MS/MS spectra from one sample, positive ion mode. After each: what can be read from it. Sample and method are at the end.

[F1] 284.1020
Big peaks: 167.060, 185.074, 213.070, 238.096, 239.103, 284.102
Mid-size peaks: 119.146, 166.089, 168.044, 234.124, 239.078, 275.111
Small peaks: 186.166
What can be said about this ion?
Ion C15H14N3O3+, likely [M+H]+ of C15H13N3O3; structure open. Confidence 0.75. RT 4.3 min.
Annotated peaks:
167.060 C11H7N2+
168.044 C11H6NO+
238.096 C14H12N3O+
284.102 C15H14N3O3+ (precursor)
Possible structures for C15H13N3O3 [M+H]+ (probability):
0.44 2-(9H-pyrido[3,4-b]indole-3-carbonylamino)propanoic acid, CC(NC(=O)c1cc2c(cn1)[nH]c1ccccc12)C(=O)O
0.56 none of these

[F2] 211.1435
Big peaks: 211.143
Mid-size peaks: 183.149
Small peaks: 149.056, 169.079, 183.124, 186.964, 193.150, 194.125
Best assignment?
Ion C11H19N2O2+, likely [M+H]+ of C11H18N2O2; structure open. RT 4.6 min.

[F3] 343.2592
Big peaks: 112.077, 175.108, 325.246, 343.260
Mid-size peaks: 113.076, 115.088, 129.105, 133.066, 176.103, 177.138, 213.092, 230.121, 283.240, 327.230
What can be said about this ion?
Ion formula probably C18H35N2O4+. This scan alone may not settle the call. Confidence 0.71. RT 4.8 min.
Annotated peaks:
112.077 C6H10NO+
115.088 C5H11N2O+
133.066 C9H9O+
175.108 C7H15N2O3+
177.138 C11H17N2+
283.240 C16H31N2O2+
325.246 C18H33N2O3+
327.230 C17H31N2O4+
343.260 C18H35N2O4+ (precursor)

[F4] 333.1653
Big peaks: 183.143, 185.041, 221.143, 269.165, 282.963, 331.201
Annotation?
Ion formula probably C17H26NaO5+. This ion alone may not settle the call. RT 4.9 min.

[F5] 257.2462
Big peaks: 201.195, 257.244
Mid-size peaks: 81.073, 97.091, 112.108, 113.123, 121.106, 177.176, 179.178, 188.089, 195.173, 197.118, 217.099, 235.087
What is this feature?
Ion formula probably C16H33O2+. This scan alone may not settle the call. Some main peaks are unassigned, so the spectrum may be mixed. RT 4.9 min.

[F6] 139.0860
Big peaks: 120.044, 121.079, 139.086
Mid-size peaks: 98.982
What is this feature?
Composition C7H11N2O+; not identified further. This scan alone may not settle the call. RT 4.9 min.

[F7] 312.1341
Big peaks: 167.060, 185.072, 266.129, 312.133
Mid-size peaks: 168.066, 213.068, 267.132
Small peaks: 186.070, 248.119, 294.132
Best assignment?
Tentatively CC(C)C(NC(=O)c1cc2c(cn1)[nH]c1ccccc12)C(=O)O (C17H17N3O3, [M+H]+). Confidence 0.55. RT 5.0 min.
Annotated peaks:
167.060 C11H7N2+
185.072 C11H9N2O+
213.068 C12H9N2O2+
248.119 C16H14N3+
266.129 C16H16N3O+
312.133 C17H18N3O3+ (precursor)
Possible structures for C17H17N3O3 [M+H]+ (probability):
0.55 CC(C)C(NC(=O)c1cc2c(cn1)[nH]c1ccccc12)C(=O)O
0.05 CC(C)C(NC(=O)c1nccc2c1[nH]c1ccccc12)C(=O)O (in silico)
0.40 none of these

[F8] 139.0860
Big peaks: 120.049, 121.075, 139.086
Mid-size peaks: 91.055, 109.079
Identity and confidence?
Ion C7H11N2O+, likely [M+H]+ of C7H10N2O; structure open. RT 5.0 min.

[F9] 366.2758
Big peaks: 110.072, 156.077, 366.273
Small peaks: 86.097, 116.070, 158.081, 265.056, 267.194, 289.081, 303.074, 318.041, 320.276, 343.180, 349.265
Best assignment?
Ion C20H36N3O3+, likely [M+H]+ of C20H35N3O3; structure open. Confidence 0.84. RT 5.0 min.
Annotated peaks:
86.097 C5H12N+
110.072 C5H8N3+
116.070 C5H10NO2+
156.077 C6H10N3O2+
267.194 C16H27O3+
366.273 C20H36N3O3+ (precursor)
Possible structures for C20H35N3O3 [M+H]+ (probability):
0.32 C14:0 N-Acyl Histidine, CCCCCCCCCCCCCC(=O)NC(Cc1cnc[nH]1)C(=O)O
0.68 none of these

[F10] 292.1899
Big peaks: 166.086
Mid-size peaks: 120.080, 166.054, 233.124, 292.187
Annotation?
Tentatively Phe-C8:0, CCCCCCCC(=O)NC(Cc1ccccc1)C(=O)O (C17H25NO3, [M+H]+). Class: Carboxylic acids and derivatives. Confidence 0.52. RT 5.0 min.
Annotated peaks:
120.080 C8H10N+
166.086 C9H12NO2+
Possible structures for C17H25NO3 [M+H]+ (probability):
0.52 Phe-C8:0, CCCCCCCC(=O)NC(Cc1ccccc1)C(=O)O
0.48 none of these

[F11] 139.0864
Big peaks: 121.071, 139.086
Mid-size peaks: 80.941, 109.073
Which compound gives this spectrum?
Ion formula probably C7H11N2O+. RT 5.1 min.

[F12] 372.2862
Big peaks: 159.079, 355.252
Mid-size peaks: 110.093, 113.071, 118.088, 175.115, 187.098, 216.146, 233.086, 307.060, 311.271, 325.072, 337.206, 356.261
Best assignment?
Composition C19H38N3O4+; not identified further. This scan alone may not settle the call. Some main peaks are unassigned, so the spectrum may be mixed. RT 5.2 min.

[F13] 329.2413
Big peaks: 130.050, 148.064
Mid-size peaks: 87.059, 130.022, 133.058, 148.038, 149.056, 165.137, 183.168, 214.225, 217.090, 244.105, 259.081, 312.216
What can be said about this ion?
Ion C17H33N2O4+, likely [M+H]+ of C17H32N2O4; structure open. This scan alone may not settle the call. Confidence 0.72. RT 5.2 min.
Annotated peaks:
130.050 C5H8NO3+
148.038 C8H6NO2+
149.056 C4H9N2O4+
312.216 C17H30NO4+

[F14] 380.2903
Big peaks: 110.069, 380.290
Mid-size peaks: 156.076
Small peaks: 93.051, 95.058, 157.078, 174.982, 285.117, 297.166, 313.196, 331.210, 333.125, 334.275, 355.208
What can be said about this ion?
Ion formula probably C21H38N3O3+. This scan alone may not settle the call. RT 5.2 min.

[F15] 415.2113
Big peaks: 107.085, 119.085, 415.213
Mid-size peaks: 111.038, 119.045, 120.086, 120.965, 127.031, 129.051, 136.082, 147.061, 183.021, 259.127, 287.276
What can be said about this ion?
Ion formula probably C24H31O6+. RT 5.3 min.

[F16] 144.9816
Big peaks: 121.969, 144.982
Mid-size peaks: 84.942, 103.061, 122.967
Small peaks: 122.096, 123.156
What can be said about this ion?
Likely inorganic or metal-containing ion. This scan alone may not settle the call. Confidence 0.74. RT 5.5 min.

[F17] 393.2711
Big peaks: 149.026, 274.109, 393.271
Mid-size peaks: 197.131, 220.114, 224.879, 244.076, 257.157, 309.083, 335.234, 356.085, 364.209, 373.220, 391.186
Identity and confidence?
Ion formula probably C20H38N2NaO4+. This ion alone may not settle the call. RT 5.5 min.

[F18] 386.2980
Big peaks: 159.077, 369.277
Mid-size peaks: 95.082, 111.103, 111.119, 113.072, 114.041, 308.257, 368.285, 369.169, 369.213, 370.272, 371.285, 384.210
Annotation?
Ion formula probably C20H40N3O4+. Confidence 0.59. RT 5.5 min.
Annotated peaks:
111.119 C8H15+
113.072 C5H9N2O+
159.077 C6H11N2O3+
369.277 C20H37N2O4+
370.272 C19H36N3O4+

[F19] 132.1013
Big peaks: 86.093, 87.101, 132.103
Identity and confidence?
Composition C6H14NO2+; not identified further. This scan alone may not settle the call. RT 5.5 min.

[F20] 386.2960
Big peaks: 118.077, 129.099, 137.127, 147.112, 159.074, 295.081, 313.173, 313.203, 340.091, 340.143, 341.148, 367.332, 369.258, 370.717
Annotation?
Composition C20H40N3O4+; not identified further. This scan alone may not settle the call. RT 5.6 min.

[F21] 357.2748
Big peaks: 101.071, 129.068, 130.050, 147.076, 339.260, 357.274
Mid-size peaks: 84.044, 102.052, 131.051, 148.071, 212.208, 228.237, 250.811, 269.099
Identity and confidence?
[M+H]+ of C19H36N2O4; probably Gln-C14:0, CCCCCCCCCCCCCC(=O)NC(CCC(N)=O)C(=O)O or a near isomer. Confidence 0.75. RT 5.6 min.
Annotated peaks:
84.044 C4H6NO+
101.071 C4H9N2O+
129.068 C10H9+
130.050 C5H8NO3+
147.076 C5H11N2O3+
357.274 C19H37N2O4+ (precursor)
Possible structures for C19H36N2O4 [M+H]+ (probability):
0.43 Gln-C14:0, CCCCCCCCCCCCCC(=O)NC(CCC(N)=O)C(=O)O
0.09 5-amino-5-oxo-4-(tetradecanoylamino)pentanoic acid, CCCCCCCCCCCCCC(=O)NC(CCC(=O)O)C(N)=O
0.48 none of these

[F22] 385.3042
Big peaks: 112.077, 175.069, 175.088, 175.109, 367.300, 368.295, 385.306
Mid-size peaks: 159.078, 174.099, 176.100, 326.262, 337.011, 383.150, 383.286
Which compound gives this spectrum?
Ion formula probably C21H41N2O4+. This scan alone may not settle the call. Confidence 0.78. RT 5.7 min.
Annotated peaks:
112.077 C6H10NO+
159.078 C6H11N2O3+
175.088 C10H11N2O+
175.109 C7H15N2O3+
385.306 C21H41N2O4+ (precursor)

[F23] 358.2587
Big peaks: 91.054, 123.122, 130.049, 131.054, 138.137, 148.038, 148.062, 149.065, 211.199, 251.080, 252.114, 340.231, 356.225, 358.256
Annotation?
Tentatively 2-(tetradecanoylamino)pentanedioic acid, CCCCCCCCCCCCCC(=O)NC(CCC(=O)O)C(=O)O or a related isomer (C19H35NO5, [M+H]+). RT 5.8 min.

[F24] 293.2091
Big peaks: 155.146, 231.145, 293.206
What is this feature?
Ion formula probably C16H30NaO3+. This ion alone may not settle the call. RT 5.9 min.

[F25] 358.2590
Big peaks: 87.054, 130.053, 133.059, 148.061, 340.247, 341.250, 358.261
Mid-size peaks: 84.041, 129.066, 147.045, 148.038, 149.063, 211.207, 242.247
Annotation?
Ion formula probably C19H36NO5+. Confidence 0.59. RT 5.9 min.
Annotated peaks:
147.045 C9H7O2+
148.038 C8H6NO2+
148.061 C5H10NO4+
211.207 C14H27O+
242.247 C15H32NO+
340.247 C19H34NO4+
358.261 C19H36NO5+ (precursor)
Possible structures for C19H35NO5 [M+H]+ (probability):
0.19 2-(tetradecanoylamino)pentanedioic acid, CCCCCCCCCCCCCC(=O)NC(CCC(=O)O)C(=O)O
0.04 4-amino-5-oxo-5-tetradecanoyloxypentanoic acid, CCCCCCCCCCCCCC(=O)OC(=O)C(N)CCC(=O)O
0.77 none of these

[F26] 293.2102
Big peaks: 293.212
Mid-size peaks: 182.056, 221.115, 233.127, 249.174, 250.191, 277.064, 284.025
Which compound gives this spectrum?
Ion formula probably C18H29O3+. This scan alone may not settle the call. RT 5.9 min.

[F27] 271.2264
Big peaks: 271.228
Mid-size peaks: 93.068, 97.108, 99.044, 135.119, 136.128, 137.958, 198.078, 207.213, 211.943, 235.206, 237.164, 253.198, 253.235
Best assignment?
Ion formula probably C16H31O3+. This scan alone may not settle the call. RT 6.0 min.

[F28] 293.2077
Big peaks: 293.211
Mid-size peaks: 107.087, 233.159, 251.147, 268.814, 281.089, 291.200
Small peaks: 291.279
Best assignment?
Ion formula probably C18H29O3+. This scan alone may not settle the call. RT 6.0 min.

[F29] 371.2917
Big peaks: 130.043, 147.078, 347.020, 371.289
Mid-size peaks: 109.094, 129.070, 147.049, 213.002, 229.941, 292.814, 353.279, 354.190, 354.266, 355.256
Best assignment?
Composition C20H39N2O4+; not identified further. This scan alone may not settle the call. RT 6.0 min.

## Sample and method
Sample origin: Staphylococcus epidermidis
Mass spectrometer: maXis
Extract: methanol
Setting: healthy human skin isolate
Material: bacterial culture supernatant extract
Medium: Tryptic Soy Broth
Title: Staphylococcus healthy skin isolates
